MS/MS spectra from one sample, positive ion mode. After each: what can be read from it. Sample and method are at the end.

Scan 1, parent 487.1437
(63.060 21); (123.849 25); (192.039 159) [C8H9NaO4+•]; (294.892 25); (317.085 103) [C11H18NaO9+]; (457.128 28); (487.143 999) [precursor]
Tentative composition C19H28NaO13+. Estimated probability 0.86. It comes off at 35 s.
Ranked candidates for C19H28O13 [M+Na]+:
0.16 COc1cc(OC2OC(COC3OCC(O)(CO)C3O)C(O)C(O)C2O)cc(OC)c1O
0.09 COc1cc(OC2OC(COC3COC(O)(CO)C3O)C(O)C(O)C2O)cc(OC)c1O
0.08 COc1cc(OC2OC(COC3OCC(O)(CO)C3O)C(O)C(O)C2O)cc(O)c1OC
0.05 COc1cc(OC2OC(COC3OC(CO)C(O)C3O)C(O)C(O)C2O)cc(O)c1OC
0.03 COc1cc(OC2OC(COC3OCC(O)C(O)C3O)C(O)C(O)C2O)cc(OC)c1O (in silico)
0.59 none of these

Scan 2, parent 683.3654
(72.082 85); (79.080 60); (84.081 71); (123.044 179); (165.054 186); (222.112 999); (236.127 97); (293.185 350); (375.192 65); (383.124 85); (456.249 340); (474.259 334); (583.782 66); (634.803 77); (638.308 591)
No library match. No confident formula. Precursor loses C2H7N to 638.308. Fragments with one fitting formula: 84.081 C5H10N+, 72.082 C4H10N+. It comes off at 101 s.

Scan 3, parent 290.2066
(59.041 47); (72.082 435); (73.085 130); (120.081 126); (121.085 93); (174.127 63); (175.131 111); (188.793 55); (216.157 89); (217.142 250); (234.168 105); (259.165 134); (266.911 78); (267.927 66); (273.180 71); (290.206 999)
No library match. Formula candidates: C13H28N3O4+, score 0.84. Top candidate: [M+H]+ of C13H27N3O4. Assuming C13H28N3O4+: assigned ions: 273.180 C13H25N2O4+, 259.165 C12H23N2O4+, 174.127 C12H16N+, 120.081 C8H10N+, 72.082 C4H10N+. Precursor loses NH3 to 273.180, CH5N to 259.165. It comes off at 121 s.

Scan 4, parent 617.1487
(52.936 43); (67.927 39); (118.007 49); (145.028 74) [C9H5O2+]; (177.055 307) [C10H9O3+]; (178.058 109); (308.029 57) [C15H9NaO6+•]; (323.114 55) [C16H19O7+]; (324.115 73) [C23H16O2+•]; (331.100 238) [C12H20NaO9+]; (348.316 50); (487.716 51); (562.369 56); (617.147 999) [precursor]
[M+Na]+ of C27H30O15; probably kaempferol-3-O-rutinoside, CC1OC(OCC2OC(Oc3c(-c4ccc(O)cc4)oc4cc(O)cc(O)c4c3=O)C(O)C(O)C2O)C(O)C(O)C1O or a near isomer. Estimated probability 0.90. It comes off at 91 s.
Ranked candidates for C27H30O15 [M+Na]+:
0.44 kaempferol-3-O-rutinoside, CC1OC(OCC2OC(Oc3c(-c4ccc(O)cc4)oc4cc(O)cc(O)c4c3=O)C(O)C(O)C2O)C(O)C(O)C1O
0.07 Kaempferol-7-O-neohesperidoside, CC1OC(OC2C(Oc3c(-c4ccc(O)cc4)oc4cc(O)cc(O)c4c3=O)OC(CO)C(O)C2O)C(O)C(O)C1O
0.05 Multiflorin B, CC1OC(Oc2c(-c3ccc(O)cc3)oc3cc(O)cc(O)c3c2=O)C(O)C(O)C1OC1OC(CO)C(O)C(O)C1O
0.03 kaempfenol-3-rham(4)-gluc, CC1OC(OC2C(CO)OC(Oc3c(-c4ccc(O)cc4)oc4cc(O)cc(O)c4c3=O)C(O)C2O)C(O)C(O)C1O
0.41 none of these

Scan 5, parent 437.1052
(75.928 24); (95.121 26); (107.049 46) [C7H7O+]; (139.039 241) [C7H7O3+]; (140.845 34); (149.059 49) [C9H9O2+]; (152.079 26); (176.145 30); (206.116 36); (261.072 152) [C12H14NaO5+]; (275.091 75); (303.087 33) [C16H15O6+]; (346.413 32); (374.970 29); (382.039 30); (437.105 999) [precursor]
C18H22NaO11+; most likely C18H22O11 as [M+Na]+. No structure assigned. Another ion of the same compound would help confirm this. Estimated probability 0.86. It comes off at 68 s.

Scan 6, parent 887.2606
(121.029 39); (147.044 284) [C9H7O2+]; (168.896 28); (271.060 999) [C15H11O5+]; (293.102 68) [C15H17O6+]; (433.114 87) [C21H21O10+]; (444.536 27); (633.063 28); (725.206 104) [C36H37O16+]; (887.257 48) [precursor]
C42H47O21+; most likely C42H47O21 as [M]+. No structure assigned. Estimated probability 0.87. It comes off at 96 s.
Ranked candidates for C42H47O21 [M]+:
0.46 Pelargonidin 3-(4'''-p-coumarylrutinoside)-5-glucoside, CC1OC(OCC2OC(Oc3cc4c(OC5OC(CO)C(O)C(O)C5O)cc(O)cc4[o+]c3-c3ccc(O)cc3)C(O)C(O)C2O)C(O)C(O)C1OC(=O)C=Cc1ccc(O)cc1
0.54 none of these

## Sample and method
Source: Solanum tuberosum
Instrument: Orbitrap
Study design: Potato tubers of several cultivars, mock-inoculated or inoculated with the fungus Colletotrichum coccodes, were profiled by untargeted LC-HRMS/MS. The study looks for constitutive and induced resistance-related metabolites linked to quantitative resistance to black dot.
Extract: methanol with 1% acetic acid
Material: tuber skin (periderm)
Tags: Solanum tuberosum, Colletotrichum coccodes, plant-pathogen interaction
